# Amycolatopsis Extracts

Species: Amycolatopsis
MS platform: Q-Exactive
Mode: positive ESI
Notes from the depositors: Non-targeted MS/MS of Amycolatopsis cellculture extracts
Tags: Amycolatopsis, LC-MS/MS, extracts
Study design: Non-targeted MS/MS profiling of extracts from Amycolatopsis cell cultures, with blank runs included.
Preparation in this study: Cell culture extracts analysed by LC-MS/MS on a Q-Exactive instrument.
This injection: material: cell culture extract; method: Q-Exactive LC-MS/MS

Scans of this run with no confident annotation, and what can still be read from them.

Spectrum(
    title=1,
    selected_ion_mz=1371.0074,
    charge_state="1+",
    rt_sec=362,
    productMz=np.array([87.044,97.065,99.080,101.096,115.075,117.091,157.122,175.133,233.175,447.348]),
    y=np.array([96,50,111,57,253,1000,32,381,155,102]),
    ann=["C4H7O2+","C6H9O+","C6H11O+","C6H13O+","C6H11O2+","C6H13O2+","","C9H19O3+","C12H25O4+","C28H47O4+"]
)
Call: [M+NH4]+ of C69H140O24, probably CC(O)COC(C)COC(C)COC(C)COC(C)COC(C)COC(C)COC(C)COC(C)COC(C)COC(C)COC(C)COC(C)COC(C)COC(C)COC(C)COC(C)COC(C)COC(C)COC(C)COC(C)COC(C)COC(C)CO. (p = 0.72).
Chance of each structure for C69H140O24 [M+NH4]+: CC(O)COC(C)COC(C)COC(C)COC(C)COC(C)COC(C)COC(C)COC(C)COC(C)COC(C)COC(C)COC(C)COC(C)COC(C)COC(C)COC(C)COC(C)COC(C)COC(C)COC(C)COC(C)COC(C)CO, p=72%; not listed, p=28%

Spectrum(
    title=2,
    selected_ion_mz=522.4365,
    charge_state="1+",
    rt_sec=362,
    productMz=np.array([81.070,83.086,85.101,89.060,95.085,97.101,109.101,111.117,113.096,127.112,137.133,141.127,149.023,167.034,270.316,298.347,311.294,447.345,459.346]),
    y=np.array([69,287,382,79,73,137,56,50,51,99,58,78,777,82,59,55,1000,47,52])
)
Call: The ion is C28H60NO7+.

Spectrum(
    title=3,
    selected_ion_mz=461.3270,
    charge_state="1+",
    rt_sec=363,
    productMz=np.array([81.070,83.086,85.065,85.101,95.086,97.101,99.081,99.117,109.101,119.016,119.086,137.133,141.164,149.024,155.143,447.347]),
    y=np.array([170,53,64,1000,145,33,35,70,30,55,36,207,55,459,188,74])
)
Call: Tentative formulas, best first: C28H45O5+, score 0.75. If C28H45O5+: fragments: 155.143 C10H19O+, 149.024 C8H5O3+, 141.164 C10H21+, 137.133 C10H17+, 99.117 C7H15+, 95.086 C7H11+, 85.101 C6H13+, 85.065 C5H9O+, 83.086 C6H11+, 81.070 C6H9+.

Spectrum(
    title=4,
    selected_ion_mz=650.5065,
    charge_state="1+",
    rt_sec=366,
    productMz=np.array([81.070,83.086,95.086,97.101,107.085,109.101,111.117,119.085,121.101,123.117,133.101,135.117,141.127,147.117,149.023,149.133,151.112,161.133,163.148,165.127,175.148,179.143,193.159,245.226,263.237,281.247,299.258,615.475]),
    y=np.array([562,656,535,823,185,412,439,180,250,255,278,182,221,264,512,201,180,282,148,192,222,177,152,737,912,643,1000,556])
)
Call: Small ions: 163.148 C12H19+, 161.133 C12H17+, 149.133 C11H17+, 147.117 C11H15+, 135.117 C10H15+, 133.101 C10H13+, 123.117 C9H15+, 121.101 C9H13+, 119.085 C9H11+, 111.117 C8H15+, 109.101 C8H13+, 107.085 C8H11+, 97.101 C7H13+, 95.086 C7H11+, 83.086 C6H11+, 81.070 C6H9+.

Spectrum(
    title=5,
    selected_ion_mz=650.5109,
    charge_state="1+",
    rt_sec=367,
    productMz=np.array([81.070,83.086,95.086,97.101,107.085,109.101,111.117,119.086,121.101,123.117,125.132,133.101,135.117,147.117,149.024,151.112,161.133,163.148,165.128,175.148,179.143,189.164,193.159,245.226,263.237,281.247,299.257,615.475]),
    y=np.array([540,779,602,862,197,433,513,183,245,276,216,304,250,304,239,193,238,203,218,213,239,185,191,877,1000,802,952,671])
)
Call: Tentative formulas, best first: C35H73NO7P+, score 0.41; C37H68N3O6+, score 0.14. Losses from the precursor: H2O + NH3 to 615.475. Small ions: 163.148 C12H19+, 161.133 C12H17+, 147.117 C11H15+, 135.117 C10H15+, 133.101 C10H13+, 125.132 C9H17+, 123.117 C9H15+, 121.101 C9H13+, 119.086 C9H11+, 111.117 C8H15+, 109.101 C8H13+, 107.085 C8H11+, 97.101 C7H13+, 95.086 C7H11+, 83.086 C6H11+, 81.070 C6H9+.

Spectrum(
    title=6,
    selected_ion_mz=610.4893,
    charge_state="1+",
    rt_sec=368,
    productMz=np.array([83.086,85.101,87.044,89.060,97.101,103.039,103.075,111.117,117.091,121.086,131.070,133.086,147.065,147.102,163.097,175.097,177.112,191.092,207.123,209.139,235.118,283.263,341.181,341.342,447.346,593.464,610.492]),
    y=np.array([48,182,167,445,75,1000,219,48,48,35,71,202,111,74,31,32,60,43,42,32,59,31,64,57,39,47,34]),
    ann=["C6H11+","C6H13+","C4H7O2+","","C7H13+","C4H7O3+","C5H11O2+","C8H15+","C6H13O2+","","C6H11O3+","","C6H11O4+","C7H15O3+","","","","C8H15O5+","C9H19O5+","","C10H19O6+","","C14H29O9+","C22H45O2+","","C32H65O9+ loss of NH3","C32H68NO9+ precursor"]
)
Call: [M+NH4]+ of C32H64O9; a weak lead is CCCCCCCCCCCCCCCCCCOCCOCCOCCOCCOCCOCCOCC(=O)O or something close to it. Class: Carboxylic acids and derivatives. (p = 0.66).
Chance of each structure for C32H64O9 [M+NH4]+: CCCCCCCCCCCCCCCCCCOCCOCCOCCOCCOCCOCCOCC(=O)O, p=66%; not listed, p=34%

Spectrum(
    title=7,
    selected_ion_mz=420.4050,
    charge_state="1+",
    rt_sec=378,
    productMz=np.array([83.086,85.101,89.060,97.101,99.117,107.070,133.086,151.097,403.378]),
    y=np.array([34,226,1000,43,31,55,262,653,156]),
    ann=["","C6H13+","","C7H13+","","C4H11O3+","","C6H15O4+","C24H51O4+ loss of NH3"]
)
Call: [M+NH4]+ of C24H50O4; a weak lead is 2-[2-(2-octadecoxyethoxy)ethoxy]ethanol, CCCCCCCCCCCCCCCCCCOCCOCCOCCO or something close to it. Class: Organooxygen compounds. (p = 0.66).
Chance of each structure for C24H50O4 [M+NH4]+: 2-[2-(2-octadecoxyethoxy)ethoxy]ethanol, CCCCCCCCCCCCCCCCCCOCCOCCOCCO, p=66%; CC(C)CCCCCCCCCCCCCCCOCCOCCOCCO (in silico), p=3%; not listed, p=31%

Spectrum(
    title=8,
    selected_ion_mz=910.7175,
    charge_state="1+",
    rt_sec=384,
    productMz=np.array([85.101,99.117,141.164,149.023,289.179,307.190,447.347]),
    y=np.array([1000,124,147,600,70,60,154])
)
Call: Small ions: 141.164 C10H21+, 99.117 C7H15+, 85.101 C6H13+.

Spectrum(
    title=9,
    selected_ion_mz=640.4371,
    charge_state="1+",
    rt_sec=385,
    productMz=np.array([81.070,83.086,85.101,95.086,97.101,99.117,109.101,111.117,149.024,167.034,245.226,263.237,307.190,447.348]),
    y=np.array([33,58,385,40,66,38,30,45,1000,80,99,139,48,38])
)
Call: Tentative formulas, best first: C42H58NO4+, score 0.25. Small ions: 97.101 C7H13+, 85.101 C6H13+, 83.086 C6H11+.

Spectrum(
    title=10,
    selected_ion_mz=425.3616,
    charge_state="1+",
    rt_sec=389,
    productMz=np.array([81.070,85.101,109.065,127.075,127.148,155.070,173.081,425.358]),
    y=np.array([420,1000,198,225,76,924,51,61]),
    ann=["C6H9+","C6H13+","C7H9O+","C7H11O2+","C9H19+","C8H11O3+","C8H13O4+","C26H49O4+ precursor"]
)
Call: [M+H]+ of C26H48O4, probably DINCH, CC(C)CCCCCCOC(=O)C1CCCCC1C(=O)OCCCCCCC(C)C. Class: Fatty Acyls. (p = 0.82).
Chance of each structure for C26H48O4 [M+H]+: DINCH, CC(C)CCCCCCOC(=O)C1CCCCC1C(=O)OCCCCCCC(C)C, p=82%; dinonyl cyclohexane-1,2-dicarboxylate, CCCCCCCCCOC(=O)C1CCCCC1C(=O)OCCCCCCCCC, p=4%; not listed, p=14%

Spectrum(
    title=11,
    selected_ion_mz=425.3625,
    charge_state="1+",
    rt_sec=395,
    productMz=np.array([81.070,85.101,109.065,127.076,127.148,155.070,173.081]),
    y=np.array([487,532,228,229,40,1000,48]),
    ann=["C6H9+","C6H13+","C7H9O+","C7H11O2+","C9H19+","C8H11O3+","C8H13O4+"]
)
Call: [M+H]+ of C26H48O4, probably DINCH, CC(C)CCCCCCOC(=O)C1CCCCC1C(=O)OCCCCCCC(C)C. Class: Fatty Acyls. (p = 0.82).
Chance of each structure for C26H48O4 [M+H]+: DINCH, CC(C)CCCCCCOC(=O)C1CCCCC1C(=O)OCCCCCCC(C)C, p=82%; dinonyl cyclohexane-1,2-dicarboxylate, CCCCCCCCCOC(=O)C1CCCCC1C(=O)OCCCCCCCCC, p=4%; not listed, p=14%

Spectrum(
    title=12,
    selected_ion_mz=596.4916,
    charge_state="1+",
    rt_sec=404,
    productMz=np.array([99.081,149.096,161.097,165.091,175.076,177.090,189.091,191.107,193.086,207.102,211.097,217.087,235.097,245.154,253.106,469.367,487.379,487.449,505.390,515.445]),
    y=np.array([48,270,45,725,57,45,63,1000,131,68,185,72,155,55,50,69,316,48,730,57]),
    ann=["C6H11O+","C10H13O+","C11H13O+","C10H13O2+","C11H11O2+","C11H13O2+","C12H13O2+","C12H15O2+","C11H13O3+","C12H15O3+","C11H15O4+","C13H13O3+","C13H15O4+","C16H21O2+","C13H17O5+","","","C33H59O2+","","C34H59O3+ loss of CH7NO3"]
)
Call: C35H66NO6+; most likely C35H62O6 as [M+NH4]+. No structure assigned. (p = 0.82).
Chance of each structure for C35H62O6 [M+NH4]+: CCCCCCCCCCCCCCCCCCOC(=O)CC1OC2OC3(C)CCC4C(C)CCC(C1C)C24OO3, p=28%; CCCCCCCCCOc1c(O)c(OC(=O)O)c(CCCCC)c(CCCCC)c1OCCCCCCCCC, p=6%; not listed, p=66%

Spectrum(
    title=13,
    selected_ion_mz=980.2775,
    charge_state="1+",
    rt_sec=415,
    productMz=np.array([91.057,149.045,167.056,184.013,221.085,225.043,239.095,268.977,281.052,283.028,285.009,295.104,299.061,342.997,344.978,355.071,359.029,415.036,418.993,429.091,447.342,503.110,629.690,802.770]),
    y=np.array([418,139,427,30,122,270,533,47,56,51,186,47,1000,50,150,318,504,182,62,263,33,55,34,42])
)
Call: Likely siloxane background ion. (p = 0.95)

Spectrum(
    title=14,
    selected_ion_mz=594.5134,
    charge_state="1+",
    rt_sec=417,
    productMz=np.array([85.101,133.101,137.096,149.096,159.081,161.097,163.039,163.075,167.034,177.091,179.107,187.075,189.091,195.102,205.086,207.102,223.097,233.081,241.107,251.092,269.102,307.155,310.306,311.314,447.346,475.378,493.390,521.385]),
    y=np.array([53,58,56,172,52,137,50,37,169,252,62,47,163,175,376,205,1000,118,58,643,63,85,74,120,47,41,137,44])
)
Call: Small ions: 133.101 C10H13+, 85.101 C6H13+.

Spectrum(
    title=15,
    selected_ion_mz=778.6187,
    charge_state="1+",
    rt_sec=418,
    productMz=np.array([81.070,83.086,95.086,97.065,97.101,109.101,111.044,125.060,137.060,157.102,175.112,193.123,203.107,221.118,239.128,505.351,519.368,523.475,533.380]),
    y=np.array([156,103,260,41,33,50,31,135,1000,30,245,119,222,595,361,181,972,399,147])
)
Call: Small ions: 125.060 C7H9O2+, 95.086 C7H11+, 83.086 C6H11+, 81.070 C6H9+.

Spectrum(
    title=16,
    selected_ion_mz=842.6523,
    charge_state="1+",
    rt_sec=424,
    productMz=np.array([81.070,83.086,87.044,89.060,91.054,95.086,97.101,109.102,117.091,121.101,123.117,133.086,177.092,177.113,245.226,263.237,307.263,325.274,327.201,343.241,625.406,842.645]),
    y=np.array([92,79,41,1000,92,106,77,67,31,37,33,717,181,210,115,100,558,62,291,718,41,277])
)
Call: Small ions: 109.102 C8H13+, 97.101 C7H13+, 95.086 C7H11+, 91.054 C7H7+, 89.060 C4H9O2+, 83.086 C6H11+, 81.070 C6H9+. Possible markers: 89.060 (polyethylene glycol unit).

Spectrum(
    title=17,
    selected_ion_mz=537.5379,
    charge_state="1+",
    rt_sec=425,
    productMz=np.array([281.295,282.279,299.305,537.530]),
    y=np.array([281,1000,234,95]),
    ann=["C18H37N2+","C18H36NO+","C18H39N2O+","C34H69N2O2+ precursor"]
)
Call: [M+H]+ of C34H68N2O2; probably N-[2-(hexadecanoylamino)ethyl]hexadecanamide, CCCCCCCCCCCCCCCC(=O)NCCNC(=O)CCCCCCCCCCCCCCC or a near isomer. Class: Fatty Acyls. (p = 0.73).
Chance of each structure for C34H68N2O2 [M+H]+: N-[2-(hexadecanoylamino)ethyl]hexadecanamide, CCCCCCCCCCCCCCCC(=O)NCCNC(=O)CCCCCCCCCCCCCCC, p=73%; 2-hexyl-N-[2-(2-hexyldecanoylamino)ethyl]decanamide, CCCCCCCCC(CCCCCC)C(=O)NCCNC(=O)C(CCCCCC)CCCCCCCC, p=4%; not listed, p=23%

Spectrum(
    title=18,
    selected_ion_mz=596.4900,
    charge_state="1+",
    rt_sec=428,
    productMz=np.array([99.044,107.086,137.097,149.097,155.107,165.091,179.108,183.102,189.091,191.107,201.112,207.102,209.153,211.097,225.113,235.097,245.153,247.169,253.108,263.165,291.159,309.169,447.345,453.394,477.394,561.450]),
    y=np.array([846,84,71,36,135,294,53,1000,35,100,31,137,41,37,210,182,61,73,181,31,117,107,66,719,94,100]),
    ann=["C5H7O2+","C8H11+","C9H13O+","","C9H15O2+","C10H13O2+","","C10H15O3+","","C12H15O2+","","C12H15O3+","C13H21O2+","","C12H17O4+","C13H15O4+","C16H21O2+","C16H23O2+","C13H17O5+","","C17H23O4+","C17H25O5+","","C28H53O4+","C30H53O4+","C35H61O5+ loss of H2O + NH3"]
)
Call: C35H66NO6+; most likely C35H62O6 as [M+NH4]+. No structure assigned. (p = 0.73)

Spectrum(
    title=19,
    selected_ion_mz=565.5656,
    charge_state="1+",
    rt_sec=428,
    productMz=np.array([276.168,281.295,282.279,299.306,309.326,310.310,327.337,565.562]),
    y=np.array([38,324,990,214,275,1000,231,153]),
    ann=["","C18H37N2+","C18H36NO+","C18H39N2O+","C20H41N2+","C20H40NO+","C20H43N2O+","C36H73N2O2+ precursor"]
)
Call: [M+H]+ of C36H72N2O2; probably N-[2-(hexadecanoylamino)ethyl]octadecanamide, CCCCCCCCCCCCCCCCCC(=O)NCCNC(=O)CCCCCCCCCCCCCCC or a near isomer. Class: Fatty Acyls. (p = 0.73).
Chance of each structure for C36H72N2O2 [M+H]+: N-[2-(hexadecanoylamino)ethyl]octadecanamide, CCCCCCCCCCCCCCCCCC(=O)NCCNC(=O)CCCCCCCCCCCCCCC, p=73%; not listed, p=27%
